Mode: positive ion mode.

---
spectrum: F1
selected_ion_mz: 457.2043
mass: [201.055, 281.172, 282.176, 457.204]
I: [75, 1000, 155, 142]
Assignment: Reads as metal adduct ion. Confidence 0.64. Retention time: 6.2 min. Energy setting: 15.

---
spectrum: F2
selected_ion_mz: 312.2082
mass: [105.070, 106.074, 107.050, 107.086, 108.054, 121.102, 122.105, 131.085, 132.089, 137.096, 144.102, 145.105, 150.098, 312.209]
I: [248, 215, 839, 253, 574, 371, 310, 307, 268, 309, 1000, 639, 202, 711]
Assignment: Ion formula probably C17H28NO4+. The selected precursor is its M+2 isotope peak. Confidence 0.61. Retention time: 6.3 min. Energy setting: 15.

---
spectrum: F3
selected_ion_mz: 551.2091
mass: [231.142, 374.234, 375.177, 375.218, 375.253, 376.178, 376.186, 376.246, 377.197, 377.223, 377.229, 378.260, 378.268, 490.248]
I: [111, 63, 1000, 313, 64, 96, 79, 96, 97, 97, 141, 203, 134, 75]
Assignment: Losses from the precursor: C6H8O6 to 375.177. Ion formula probably C25H36NaO12+. Confidence 0.54. Retention time: 6.5 min. Energy setting: 15.

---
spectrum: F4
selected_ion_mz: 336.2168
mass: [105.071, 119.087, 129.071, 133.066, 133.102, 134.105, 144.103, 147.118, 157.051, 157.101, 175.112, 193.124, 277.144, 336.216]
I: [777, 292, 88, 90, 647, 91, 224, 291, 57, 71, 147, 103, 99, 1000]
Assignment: Losses from the precursor: C3H9N to 277.144. C19H30NO4+; most likely C19H29NO4 as [M+H]+. No structure assigned. Confidence 0.75. Retention time: 6.4 min. Energy setting: 15.

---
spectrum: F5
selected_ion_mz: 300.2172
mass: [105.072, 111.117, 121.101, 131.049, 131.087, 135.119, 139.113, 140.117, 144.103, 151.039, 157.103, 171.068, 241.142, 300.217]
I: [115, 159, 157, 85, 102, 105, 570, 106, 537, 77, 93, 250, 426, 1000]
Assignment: Losses from the precursor: C3H9N to 241.142. Ion formula probably C16H30NO4+. Retention time: 6.1 min. Energy setting: 15.

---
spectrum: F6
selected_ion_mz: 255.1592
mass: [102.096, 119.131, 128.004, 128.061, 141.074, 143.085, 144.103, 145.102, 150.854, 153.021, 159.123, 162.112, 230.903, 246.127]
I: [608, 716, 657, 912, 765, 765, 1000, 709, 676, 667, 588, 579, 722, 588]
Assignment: The ion is C14H23O4+. Possibly formed in the source. Much of the strong signal is not assigned to this ion. Retention time: 6.7 min. Energy setting: 15.

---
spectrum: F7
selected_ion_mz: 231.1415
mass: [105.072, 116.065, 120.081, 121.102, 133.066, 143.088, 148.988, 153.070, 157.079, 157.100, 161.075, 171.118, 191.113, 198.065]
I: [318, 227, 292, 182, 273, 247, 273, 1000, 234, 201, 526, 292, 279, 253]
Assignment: Unknown. Retention time: 6.6 min. Energy setting: 15.

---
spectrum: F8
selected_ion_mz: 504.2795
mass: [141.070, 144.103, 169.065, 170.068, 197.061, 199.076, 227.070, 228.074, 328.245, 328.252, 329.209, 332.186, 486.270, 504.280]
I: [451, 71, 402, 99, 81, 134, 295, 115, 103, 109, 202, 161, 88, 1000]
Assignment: Losses from the precursor: H2O to 486.270, C6H8O6 to 328.245. Small ions: 141.070 C11H9+. Retention time: 6.6 min. Energy setting: 15.

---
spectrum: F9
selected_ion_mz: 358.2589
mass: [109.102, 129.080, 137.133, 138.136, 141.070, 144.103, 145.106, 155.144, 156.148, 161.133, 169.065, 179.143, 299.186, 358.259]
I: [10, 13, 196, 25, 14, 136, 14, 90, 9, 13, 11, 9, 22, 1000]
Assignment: Losses from the precursor: C3H9N to 299.186. C19H36NO5+; most likely C19H35NO5 as [M+H]+. No structure assigned. Confidence 0.87. Retention time: 6.8 min. Energy setting: 15.

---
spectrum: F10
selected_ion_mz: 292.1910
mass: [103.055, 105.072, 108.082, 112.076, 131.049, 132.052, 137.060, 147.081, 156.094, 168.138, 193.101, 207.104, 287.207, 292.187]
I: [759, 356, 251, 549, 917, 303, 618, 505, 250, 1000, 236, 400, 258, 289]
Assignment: Ion formula probably C17H26NO3+. Retention time: 6.0 min. Energy setting: 15.

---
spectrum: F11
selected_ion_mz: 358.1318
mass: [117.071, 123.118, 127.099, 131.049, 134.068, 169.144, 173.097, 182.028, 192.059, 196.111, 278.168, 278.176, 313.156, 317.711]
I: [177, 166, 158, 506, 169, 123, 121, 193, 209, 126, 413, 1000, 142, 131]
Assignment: Losses from the precursor: SO3 to 278.176. Small ions: 117.071 C9H9+. Retention time: 6.4 min. Energy setting: 15.

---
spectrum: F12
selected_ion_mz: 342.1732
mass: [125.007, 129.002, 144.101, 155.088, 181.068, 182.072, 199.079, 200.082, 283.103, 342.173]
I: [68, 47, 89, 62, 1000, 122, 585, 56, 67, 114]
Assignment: Ion formula probably C17H28NO4S+. Confidence 0.89. Retention time: 6.7 min. Energy setting: 15.

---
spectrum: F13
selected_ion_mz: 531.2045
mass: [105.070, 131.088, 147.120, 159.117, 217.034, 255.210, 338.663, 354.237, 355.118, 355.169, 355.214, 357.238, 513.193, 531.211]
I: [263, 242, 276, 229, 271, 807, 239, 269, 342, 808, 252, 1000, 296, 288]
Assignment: Losses from the precursor: H2O to 513.193. Ion formula probably C22H36NaO13+. Confidence 0.57. Retention time: 6.1 min. Energy setting: 15.

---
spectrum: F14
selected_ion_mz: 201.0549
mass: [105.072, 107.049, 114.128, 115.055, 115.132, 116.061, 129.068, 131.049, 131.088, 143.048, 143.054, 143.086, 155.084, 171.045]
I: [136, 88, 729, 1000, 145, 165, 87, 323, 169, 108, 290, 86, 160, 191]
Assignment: Losses from the precursor: CH2O to 171.045, C3H2O3 to 115.055. Ion formula probably C12H9O3+. Retention time: 6.4 min. Energy setting: 15.

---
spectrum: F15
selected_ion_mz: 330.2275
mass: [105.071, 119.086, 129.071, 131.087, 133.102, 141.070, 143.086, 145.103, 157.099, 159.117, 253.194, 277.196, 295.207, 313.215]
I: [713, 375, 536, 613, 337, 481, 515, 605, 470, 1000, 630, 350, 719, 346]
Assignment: Ion formula probably C17H32NO5+. This ion alone may not settle the call. Much of the strong signal is not assigned to this ion. Retention time: 6.2 min. Energy setting: 15.

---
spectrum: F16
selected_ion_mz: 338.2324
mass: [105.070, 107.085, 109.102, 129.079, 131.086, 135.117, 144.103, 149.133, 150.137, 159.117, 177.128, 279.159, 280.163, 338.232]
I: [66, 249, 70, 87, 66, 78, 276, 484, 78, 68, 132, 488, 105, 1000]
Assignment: Losses from the precursor: C3H9N to 279.159. Probably CAR 12:3, C19H31NO4, as [M+H]+. Confidence 0.80. Retention time: 6.6 min. Energy setting: 15.

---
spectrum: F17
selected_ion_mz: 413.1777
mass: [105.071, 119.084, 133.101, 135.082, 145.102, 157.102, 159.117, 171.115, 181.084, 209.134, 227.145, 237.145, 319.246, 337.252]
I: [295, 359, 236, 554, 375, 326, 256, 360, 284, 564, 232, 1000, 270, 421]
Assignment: Losses from the precursor: C6H8O6 to 237.145. Small ions: 159.117 C12H15+, 157.102 C12H13+, 145.102 C11H13+, 135.082 C9H11O+, 133.101 C10H13+, 105.071 C8H9+. Candidate ion formulas, none certain: C18H30NaO9+ (85% of fragment height). Retention time: 6.5 min. Energy setting: 15.

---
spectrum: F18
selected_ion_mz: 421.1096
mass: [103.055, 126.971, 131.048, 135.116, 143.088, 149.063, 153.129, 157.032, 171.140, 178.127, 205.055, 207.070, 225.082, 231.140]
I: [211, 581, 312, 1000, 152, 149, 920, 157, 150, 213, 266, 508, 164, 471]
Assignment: Small ions: 153.129 C10H17O+, 103.055 C8H7+. Retention time: 6.3 min. Energy setting: 15.

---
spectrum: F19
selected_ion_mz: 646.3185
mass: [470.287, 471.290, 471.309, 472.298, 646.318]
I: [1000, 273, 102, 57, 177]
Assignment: Losses from the precursor: C6H8O6 to 470.287. C32H49NNaO11+; most likely C32H49NO11 as [M+Na]+. No structure assigned. Likely class: Steroids and steroid derivatives. This ion alone may not settle the call. Confidence 0.80. Retention time: 6.6 min. Energy setting: 15.

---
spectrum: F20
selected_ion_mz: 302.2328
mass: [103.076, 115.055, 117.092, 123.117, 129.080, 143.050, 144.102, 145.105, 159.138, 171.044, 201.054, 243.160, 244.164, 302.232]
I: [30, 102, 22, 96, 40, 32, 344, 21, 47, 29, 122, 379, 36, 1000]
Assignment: Losses from the precursor: C3H9N to 243.160. Probably CAR 9:0, C16H31NO4, as [M+H]+. Confidence 0.79. Retention time: 6.5 min. Energy setting: 15.

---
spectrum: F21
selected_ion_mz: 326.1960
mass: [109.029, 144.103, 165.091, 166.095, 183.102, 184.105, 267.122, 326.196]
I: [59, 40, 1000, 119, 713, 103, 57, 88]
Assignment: Ion formula probably C17H28NO5+. Confidence 0.88. Retention time: 6.4 min. Energy setting: 15.

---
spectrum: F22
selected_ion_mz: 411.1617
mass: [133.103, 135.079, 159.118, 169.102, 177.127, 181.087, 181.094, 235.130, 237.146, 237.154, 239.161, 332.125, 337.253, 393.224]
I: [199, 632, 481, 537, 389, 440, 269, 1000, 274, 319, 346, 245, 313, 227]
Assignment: Losses from the precursor: C6H8O6 to 235.130. Small ions: 159.118 C12H15+. Retention time: 6.3 min. Energy setting: 15.

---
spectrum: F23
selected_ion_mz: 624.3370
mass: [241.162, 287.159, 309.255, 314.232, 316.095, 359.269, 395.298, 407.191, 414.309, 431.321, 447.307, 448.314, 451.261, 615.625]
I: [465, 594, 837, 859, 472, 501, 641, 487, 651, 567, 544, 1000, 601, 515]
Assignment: The ion is C32H50NO11+. A better scan would help confirm this. Retention time: 6.7 min. Energy setting: 15.

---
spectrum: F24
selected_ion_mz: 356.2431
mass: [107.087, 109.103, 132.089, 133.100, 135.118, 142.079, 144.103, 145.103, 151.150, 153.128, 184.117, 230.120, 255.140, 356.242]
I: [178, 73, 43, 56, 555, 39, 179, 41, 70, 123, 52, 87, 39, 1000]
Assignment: Ion formula probably C19H34NO5+. A better scan would help confirm this. Confidence 0.80. Retention time: 6.5 min. Energy setting: 15.

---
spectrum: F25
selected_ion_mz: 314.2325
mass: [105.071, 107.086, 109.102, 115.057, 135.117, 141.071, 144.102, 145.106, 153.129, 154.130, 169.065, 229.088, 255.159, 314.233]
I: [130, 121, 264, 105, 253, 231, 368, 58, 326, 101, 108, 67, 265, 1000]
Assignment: Losses from the precursor: C3H9N to 255.159. Ion formula probably C17H32NO4+. Confidence 0.57. Retention time: 6.5 min. Energy setting: 15.

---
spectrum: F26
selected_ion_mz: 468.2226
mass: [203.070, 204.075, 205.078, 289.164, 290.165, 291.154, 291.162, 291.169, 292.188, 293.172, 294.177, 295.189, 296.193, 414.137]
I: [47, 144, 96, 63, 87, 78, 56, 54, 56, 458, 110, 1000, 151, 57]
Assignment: Ion formula probably C23H34NO9+. A better scan would help confirm this. Confidence 0.90. Retention time: 6.1 min. Energy setting: 15.

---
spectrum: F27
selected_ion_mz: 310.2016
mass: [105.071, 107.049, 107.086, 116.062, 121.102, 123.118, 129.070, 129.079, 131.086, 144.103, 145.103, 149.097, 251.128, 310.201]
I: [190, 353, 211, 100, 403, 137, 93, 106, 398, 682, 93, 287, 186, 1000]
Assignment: Losses from the precursor: C3H9N to 251.128. Tentatively the lipid CAR 10:3 (C17H27NO4, [M+H]+). Confidence 0.55. Retention time: 6.2 min. Energy setting: 15.

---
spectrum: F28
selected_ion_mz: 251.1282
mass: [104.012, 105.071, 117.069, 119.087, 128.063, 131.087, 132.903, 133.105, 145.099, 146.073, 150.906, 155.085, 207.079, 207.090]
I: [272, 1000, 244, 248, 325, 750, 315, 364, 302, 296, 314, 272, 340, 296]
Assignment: Losses from the precursor: C5H8O4 to 119.087, C6H10O4 to 105.071. Ion formula probably C14H19O4+. Much of the strong signal is not assigned to this ion. Retention time: 6.1 min. Energy setting: 15.

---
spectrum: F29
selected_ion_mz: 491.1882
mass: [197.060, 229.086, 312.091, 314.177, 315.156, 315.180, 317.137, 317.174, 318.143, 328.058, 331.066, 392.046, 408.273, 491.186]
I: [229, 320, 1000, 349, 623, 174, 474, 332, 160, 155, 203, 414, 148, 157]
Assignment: Losses from the precursor: C6H8O6 to 315.156. Ion formula probably C23H32NaO10+. A better scan would help confirm this. Confidence 0.83. Retention time: 6.6 min. Energy setting: 15.

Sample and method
MS platform: Waters SYNAPT G2-S
